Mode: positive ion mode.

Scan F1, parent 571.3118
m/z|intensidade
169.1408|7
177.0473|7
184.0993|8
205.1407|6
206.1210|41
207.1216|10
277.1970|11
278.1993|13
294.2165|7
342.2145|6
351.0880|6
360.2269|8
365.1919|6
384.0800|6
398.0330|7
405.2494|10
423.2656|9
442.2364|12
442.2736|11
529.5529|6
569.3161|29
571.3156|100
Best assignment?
No formula scored well. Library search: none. Eluted at 2.7 min.

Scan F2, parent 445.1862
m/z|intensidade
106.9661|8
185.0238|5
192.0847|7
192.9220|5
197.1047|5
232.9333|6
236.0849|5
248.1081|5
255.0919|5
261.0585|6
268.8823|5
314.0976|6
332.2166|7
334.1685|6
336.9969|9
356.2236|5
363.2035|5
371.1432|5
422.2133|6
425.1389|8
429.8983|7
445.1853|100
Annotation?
Tentative composition C22H30NaO8+. Another ion of the same compound would help confirm this. Eluted at 3.0 min.

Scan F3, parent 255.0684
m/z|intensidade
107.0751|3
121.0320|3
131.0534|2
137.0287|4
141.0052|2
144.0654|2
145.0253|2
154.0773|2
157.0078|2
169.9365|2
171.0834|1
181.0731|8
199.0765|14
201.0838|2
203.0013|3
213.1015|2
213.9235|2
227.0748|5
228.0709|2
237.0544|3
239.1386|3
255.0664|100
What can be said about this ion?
Mass differences fit CO to 227.0748. No formula scored well. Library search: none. Eluted at 3.3 min.

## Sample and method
Organism or sample type: Homo sapiens
Acquired on: impact
This injection: extract: ethanol-water (9:1); time: day 0; clinical group: healthy; method: C18 reverse phase, ESI positive, Maxis Impact HD; material: feces
Project: Malawi Legume Study
